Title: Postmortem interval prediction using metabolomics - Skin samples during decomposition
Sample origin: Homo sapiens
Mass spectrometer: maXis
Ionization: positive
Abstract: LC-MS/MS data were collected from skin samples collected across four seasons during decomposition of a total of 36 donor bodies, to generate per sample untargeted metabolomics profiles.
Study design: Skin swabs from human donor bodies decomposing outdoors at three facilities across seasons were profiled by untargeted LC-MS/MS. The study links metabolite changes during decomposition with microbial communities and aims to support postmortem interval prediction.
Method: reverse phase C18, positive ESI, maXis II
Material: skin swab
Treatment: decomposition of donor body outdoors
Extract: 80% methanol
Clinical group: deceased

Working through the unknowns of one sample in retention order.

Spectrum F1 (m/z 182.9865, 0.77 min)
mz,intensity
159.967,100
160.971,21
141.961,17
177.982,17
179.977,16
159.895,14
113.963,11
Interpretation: Likely inorganic or metal-containing ion.

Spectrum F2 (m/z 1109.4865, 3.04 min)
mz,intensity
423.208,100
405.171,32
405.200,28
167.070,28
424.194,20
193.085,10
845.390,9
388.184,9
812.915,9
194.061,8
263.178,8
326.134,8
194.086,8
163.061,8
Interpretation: Tentative composition C54H77O24+. A better scan would help confirm this.
Candidates for C27H38O12 [2M+H]+, with the chance of each: Ssioriside, COc1cc(CC(CO)C(COC2OCC(O)C(O)C2O)Cc2cc(OC)c(O)c(OC)c2)cc(OC)c1O: 0.30; none of these: 0.70
Peaks: m/z 163.061 C6H11O5+; m/z 167.070 C9H11O3+; m/z 193.085 C11H13O3+; m/z 263.178 C20H23+; m/z 405.171 C25H25O5+; m/z 405.200 C15H33O12+; m/z 423.208 C33H27+

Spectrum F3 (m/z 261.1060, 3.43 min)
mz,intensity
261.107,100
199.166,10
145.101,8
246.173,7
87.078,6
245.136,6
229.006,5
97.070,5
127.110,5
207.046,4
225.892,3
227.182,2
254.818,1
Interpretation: Tentative composition C13H18NaO4+. This ion alone may not settle the call.

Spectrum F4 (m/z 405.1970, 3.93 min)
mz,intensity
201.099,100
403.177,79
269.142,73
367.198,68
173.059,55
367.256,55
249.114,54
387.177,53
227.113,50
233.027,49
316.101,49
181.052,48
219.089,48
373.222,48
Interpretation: No confident formula. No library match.

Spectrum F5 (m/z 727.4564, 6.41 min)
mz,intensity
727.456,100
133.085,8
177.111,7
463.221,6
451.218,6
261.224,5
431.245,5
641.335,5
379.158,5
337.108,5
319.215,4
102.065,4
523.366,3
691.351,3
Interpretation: Tentative composition C37H68NaO12+. The call may need more than this one scan.
Candidates for C37H68O12 [M+Na]+, with the chance of each: CCCCCCC(C)(C)c1ccc(OCCOCCOCCOCCOCCOCCOCCOCCOCCOCCOCCO)cc1: 0.05; CCCCCCCCCc1ccc(OCCOCCOCCOCCOCCOCCOCCOCCOCCOCCOCCO)cc1: 0.05; none of these: 0.90
Peaks: m/z 133.085 C6H13O3+; m/z 177.111 C8H17O4+; m/z 261.224 C18H29O+; m/z 319.215 C16H31O6+; m/z 431.245 C18H39O11+; m/z 463.221 C21H35O11+; m/z 727.456 C37H68NaO12+ precursor

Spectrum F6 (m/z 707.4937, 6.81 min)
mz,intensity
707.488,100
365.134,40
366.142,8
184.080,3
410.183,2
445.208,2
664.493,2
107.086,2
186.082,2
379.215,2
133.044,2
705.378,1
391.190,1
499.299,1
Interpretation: Tentative composition C35H72NaO12+. This ion alone may not settle the call.

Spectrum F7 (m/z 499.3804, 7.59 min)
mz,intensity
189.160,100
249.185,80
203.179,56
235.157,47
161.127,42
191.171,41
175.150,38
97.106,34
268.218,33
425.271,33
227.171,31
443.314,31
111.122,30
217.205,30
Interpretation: Tentative composition C32H51O4+. A better scan would help confirm this. Much of the strong signal is not assigned to this ion.

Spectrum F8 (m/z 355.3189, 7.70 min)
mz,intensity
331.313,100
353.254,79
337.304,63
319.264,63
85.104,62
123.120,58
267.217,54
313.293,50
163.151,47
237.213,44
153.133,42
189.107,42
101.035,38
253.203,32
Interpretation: Tentative composition C22H43O3+. This ion alone may not settle the call. Much of the strong signal is not assigned to this ion.
